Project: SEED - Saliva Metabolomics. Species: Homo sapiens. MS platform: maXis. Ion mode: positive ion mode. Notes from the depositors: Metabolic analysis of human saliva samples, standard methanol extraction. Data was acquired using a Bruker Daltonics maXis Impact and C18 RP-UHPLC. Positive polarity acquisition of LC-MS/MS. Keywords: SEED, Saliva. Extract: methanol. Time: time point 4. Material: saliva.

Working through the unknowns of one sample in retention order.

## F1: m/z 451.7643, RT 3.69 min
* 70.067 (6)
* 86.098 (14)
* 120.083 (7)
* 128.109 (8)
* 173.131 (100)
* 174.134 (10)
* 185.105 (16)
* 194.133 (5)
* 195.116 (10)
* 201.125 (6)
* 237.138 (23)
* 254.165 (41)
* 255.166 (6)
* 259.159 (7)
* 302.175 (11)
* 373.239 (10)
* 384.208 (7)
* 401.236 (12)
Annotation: Small ions: 128.109 C7H14NO+, 86.098 C5H12N+, 70.067 C4H8N+.

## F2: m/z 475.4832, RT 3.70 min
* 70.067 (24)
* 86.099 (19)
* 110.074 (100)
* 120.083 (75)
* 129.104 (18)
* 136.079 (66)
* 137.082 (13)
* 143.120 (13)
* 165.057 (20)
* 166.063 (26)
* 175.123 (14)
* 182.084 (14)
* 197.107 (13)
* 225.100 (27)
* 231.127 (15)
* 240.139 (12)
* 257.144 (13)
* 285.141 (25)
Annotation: Small ions: 143.120 C7H15N2O+, 129.104 C6H13N2O+.

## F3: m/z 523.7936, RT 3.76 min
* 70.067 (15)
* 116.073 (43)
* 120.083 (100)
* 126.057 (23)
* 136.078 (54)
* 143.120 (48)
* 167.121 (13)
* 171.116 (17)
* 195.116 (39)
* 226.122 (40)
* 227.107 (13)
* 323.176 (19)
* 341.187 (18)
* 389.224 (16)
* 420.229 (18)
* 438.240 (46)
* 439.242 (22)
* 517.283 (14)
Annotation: Small ions: 136.078 C8H10NO+, 120.083 C8H10N+, 116.073 C5H10NO2+. Commonly read as 136.078 (tyrosine immonium), 120.083 (phenylalanine immonium), though other structures fit.

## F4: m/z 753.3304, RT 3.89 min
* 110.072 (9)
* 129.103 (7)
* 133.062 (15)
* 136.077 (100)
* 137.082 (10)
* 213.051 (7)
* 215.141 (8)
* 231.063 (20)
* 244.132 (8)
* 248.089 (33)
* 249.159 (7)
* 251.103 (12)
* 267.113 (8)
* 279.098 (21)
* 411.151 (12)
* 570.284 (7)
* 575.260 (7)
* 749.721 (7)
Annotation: Unassigned.

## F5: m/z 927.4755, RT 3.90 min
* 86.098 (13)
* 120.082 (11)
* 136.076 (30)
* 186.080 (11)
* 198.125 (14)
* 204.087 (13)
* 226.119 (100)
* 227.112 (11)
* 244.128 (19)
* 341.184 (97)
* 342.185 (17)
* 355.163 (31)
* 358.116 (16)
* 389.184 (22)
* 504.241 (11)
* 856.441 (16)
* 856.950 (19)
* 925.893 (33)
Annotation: Small ions: 120.082 C8H10N+, 86.098 C5H12N+.

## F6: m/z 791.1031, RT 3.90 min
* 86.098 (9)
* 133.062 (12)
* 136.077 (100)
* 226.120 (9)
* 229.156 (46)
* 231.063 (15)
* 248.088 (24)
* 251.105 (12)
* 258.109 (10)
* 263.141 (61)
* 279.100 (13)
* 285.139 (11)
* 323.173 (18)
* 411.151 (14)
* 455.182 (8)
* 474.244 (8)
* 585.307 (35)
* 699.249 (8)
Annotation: Small ions: 86.098 C5H12N+.

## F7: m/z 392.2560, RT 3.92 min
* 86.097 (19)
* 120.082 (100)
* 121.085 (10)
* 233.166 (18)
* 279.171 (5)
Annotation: Tentatively Phe-Leu-Ile, CCC(C)C(NC(=O)C(CC(C)C)NC(=O)C(N)Cc1ccccc1)C(=O)O or a related isomer (C21H33N3O4, [M+H]+).
Peaks:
86.097 C5H12N+
120.082 C8H10N+
233.166 C14H21N2O+
279.171 C15H23N2O3+

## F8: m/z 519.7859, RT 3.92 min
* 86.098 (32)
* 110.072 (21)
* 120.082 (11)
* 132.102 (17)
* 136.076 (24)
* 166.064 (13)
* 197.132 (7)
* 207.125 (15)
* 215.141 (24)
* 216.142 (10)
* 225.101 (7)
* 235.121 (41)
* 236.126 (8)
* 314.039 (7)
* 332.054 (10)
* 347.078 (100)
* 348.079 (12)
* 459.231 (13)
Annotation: Small ions: 120.082 C8H10N+, 86.098 C5H12N+. Commonly read as 86.098 (leucine or isoleucine immonium), though other structures fit.

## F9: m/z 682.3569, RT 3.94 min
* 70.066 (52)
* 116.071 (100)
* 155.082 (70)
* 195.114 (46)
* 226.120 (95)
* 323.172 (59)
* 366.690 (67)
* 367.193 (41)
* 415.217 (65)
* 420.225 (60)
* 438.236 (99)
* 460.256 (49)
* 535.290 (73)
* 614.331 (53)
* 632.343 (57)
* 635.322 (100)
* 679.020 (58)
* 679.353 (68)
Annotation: Small ions: 116.071 C5H10NO2+, 70.066 C4H8N+. Commonly read as 70.066 (proline immonium), though other structures fit.

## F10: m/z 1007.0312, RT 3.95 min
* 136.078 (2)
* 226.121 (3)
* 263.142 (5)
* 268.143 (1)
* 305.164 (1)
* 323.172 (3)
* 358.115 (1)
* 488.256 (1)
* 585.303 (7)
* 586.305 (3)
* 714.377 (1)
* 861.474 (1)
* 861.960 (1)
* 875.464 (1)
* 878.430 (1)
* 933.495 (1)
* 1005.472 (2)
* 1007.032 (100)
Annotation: Small ions: 136.078 C8H10NO+. Commonly read as 136.078 (tyrosine immonium), though other structures fit.

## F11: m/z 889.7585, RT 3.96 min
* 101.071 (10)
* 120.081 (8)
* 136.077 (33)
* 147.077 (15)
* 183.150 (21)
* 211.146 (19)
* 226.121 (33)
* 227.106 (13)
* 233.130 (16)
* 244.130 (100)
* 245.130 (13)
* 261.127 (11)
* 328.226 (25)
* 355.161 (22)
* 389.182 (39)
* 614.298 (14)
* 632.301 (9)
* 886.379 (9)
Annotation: Small ions: 101.071 C4H9N2O+.

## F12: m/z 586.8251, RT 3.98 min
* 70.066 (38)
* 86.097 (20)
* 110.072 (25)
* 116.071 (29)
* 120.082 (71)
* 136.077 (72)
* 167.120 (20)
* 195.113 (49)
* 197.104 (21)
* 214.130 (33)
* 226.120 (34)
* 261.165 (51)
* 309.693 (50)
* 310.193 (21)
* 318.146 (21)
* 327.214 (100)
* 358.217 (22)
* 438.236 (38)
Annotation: Small ions: 120.082 C8H10N+, 116.071 C5H10NO2+, 86.097 C5H12N+, 70.066 C4H8N+. Commonly read as 120.082 (phenylalanine immonium), 86.097 (leucine or isoleucine immonium), 70.066 (proline immonium), though other structures fit.

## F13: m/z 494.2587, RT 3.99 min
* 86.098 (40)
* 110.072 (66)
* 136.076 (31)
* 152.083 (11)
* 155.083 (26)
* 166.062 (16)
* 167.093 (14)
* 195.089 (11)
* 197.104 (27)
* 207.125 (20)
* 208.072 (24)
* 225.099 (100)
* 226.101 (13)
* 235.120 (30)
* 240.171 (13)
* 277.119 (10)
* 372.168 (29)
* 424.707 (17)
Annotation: Small ions: 86.098 C5H12N+. Commonly read as 86.098 (leucine or isoleucine immonium), though other structures fit.

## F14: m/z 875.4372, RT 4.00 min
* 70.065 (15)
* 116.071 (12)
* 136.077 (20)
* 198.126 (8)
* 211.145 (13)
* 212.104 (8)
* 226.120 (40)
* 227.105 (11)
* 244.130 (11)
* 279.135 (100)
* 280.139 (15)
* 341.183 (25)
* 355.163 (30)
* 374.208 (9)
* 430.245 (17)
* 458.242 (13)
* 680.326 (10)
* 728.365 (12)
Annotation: Small ions: 116.071 C5H10NO2+, 70.065 C4H8N+.

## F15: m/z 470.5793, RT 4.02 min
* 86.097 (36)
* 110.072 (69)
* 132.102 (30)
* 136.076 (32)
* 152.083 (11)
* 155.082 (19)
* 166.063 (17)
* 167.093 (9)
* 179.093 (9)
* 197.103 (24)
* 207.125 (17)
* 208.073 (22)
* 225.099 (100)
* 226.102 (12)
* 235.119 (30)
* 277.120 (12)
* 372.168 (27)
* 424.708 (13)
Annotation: Small ions: 86.097 C5H12N+. Commonly read as 86.097 (leucine or isoleucine immonium), though other structures fit.

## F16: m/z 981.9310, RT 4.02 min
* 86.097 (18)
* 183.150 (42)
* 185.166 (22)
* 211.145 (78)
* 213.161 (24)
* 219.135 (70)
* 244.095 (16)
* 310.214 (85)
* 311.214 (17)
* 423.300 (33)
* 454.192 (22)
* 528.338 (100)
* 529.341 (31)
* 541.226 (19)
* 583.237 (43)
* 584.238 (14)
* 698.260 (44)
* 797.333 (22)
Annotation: Small ions: 86.097 C5H12N+. Commonly read as 86.097 (leucine or isoleucine immonium), though other structures fit.

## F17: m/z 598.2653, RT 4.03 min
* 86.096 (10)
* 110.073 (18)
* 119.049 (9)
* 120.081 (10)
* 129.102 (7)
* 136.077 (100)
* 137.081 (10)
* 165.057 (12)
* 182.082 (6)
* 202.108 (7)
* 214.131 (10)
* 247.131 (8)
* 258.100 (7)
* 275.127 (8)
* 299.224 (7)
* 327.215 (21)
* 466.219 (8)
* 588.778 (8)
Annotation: Small ions: 86.096 C5H12N+.

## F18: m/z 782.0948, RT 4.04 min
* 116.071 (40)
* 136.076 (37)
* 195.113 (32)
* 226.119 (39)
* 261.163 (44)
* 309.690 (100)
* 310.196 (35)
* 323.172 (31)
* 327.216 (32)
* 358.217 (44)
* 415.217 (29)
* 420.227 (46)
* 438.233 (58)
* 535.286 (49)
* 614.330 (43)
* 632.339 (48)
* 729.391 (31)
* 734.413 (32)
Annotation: Small ions: 116.071 C5H10NO2+.

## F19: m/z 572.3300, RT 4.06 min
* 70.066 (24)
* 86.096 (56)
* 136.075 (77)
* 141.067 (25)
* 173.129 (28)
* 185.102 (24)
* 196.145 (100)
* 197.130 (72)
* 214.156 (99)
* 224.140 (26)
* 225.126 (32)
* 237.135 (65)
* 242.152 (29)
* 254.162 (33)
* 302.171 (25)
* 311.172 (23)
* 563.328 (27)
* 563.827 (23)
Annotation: Small ions: 86.096 C5H12N+, 70.066 C4H8N+. Commonly read as 86.096 (leucine or isoleucine immonium), 70.066 (proline immonium), though other structures fit.

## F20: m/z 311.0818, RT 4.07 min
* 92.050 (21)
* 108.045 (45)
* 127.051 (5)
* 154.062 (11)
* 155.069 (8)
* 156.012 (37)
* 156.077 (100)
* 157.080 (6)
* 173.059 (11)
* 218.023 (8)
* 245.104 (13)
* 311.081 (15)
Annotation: Likely Sulfadimethoxine, COc1cc(NS(=O)(=O)c2ccc(N)cc2)nc(OC)n1 (C12H14N4O4S, [M+H]+).
Structure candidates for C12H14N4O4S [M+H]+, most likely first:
Sulfadimethoxine, COc1cc(NS(=O)(=O)c2ccc(N)cc2)nc(OC)n1: 79%
sulphamoprine, COc1cc(OC)nc(NS(=O)(=O)c2ccc(N)cc2)n1: 9%
Sulfadoxine, COc1ncnc(NS(=O)(=O)c2ccc(N)cc2)c1OC: 5%
other: 7%
Peaks:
92.050 C6H6N+ (piece *c1ccc(N)cc1)
108.045 C6H6NO+
127.051 C5H7N2O2+
154.062 C6H8N3O2+ (piece *Nc1cc(OC)nc(OC)n1)
156.012 C6H6NO2S+ (piece *S(=O)(=O)c1ccc(N)cc1)
156.077 C6H10N3O2+ (piece *Nc1cc(OC)nc(OC)n1)
218.023 C6H8N3O4S+ (piece *S(=O)(=O)Nc1cc(OC)nc(OC)n1)
245.104 C12H13N4O2+ (H2O2S lost)
311.081 C12H15N4O4S+ precursor

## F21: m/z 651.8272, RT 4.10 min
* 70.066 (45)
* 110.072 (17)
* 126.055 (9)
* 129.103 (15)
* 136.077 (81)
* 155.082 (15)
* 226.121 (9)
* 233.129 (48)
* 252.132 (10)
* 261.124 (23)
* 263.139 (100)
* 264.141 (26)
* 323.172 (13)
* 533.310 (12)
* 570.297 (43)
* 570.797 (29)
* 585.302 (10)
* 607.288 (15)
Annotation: Small ions: 70.066 C4H8N+. Commonly read as 70.066 (proline immonium), though other structures fit.

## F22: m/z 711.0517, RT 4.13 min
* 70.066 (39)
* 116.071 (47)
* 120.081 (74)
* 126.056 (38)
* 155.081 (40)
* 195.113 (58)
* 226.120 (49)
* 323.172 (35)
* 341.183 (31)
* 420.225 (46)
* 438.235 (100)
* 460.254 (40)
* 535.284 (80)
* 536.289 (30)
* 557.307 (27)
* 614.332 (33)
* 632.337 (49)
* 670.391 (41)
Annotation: Small ions: 116.071 C5H10NO2+, 70.066 C4H8N+. Commonly read as 70.066 (proline immonium), though other structures fit.

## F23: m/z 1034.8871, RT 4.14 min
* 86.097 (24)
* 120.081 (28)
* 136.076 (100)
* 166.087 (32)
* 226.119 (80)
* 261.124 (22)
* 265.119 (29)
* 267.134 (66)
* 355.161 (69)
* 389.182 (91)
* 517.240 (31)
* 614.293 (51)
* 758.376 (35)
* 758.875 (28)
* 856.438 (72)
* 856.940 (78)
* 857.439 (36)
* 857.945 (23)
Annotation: Small ions: 86.097 C5H12N+. Commonly read as 86.097 (leucine or isoleucine immonium), though other structures fit.

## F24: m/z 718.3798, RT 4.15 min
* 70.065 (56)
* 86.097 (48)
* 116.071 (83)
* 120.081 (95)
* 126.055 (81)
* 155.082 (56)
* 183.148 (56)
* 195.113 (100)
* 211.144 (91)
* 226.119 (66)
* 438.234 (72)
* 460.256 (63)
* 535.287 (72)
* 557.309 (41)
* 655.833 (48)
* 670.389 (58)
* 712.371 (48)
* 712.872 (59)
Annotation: Small ions: 120.081 C8H10N+, 116.071 C5H10NO2+, 86.097 C5H12N+, 70.065 C4H8N+. Commonly read as 120.081 (phenylalanine immonium), 86.097 (leucine or isoleucine immonium), 70.065 (proline immonium), though other structures fit.

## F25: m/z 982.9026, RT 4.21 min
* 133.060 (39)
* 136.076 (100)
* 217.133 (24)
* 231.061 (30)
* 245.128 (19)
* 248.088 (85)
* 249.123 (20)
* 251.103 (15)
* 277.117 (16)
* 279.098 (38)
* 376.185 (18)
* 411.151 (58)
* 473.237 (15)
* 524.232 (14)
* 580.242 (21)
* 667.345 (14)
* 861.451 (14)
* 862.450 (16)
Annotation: Not annotated.
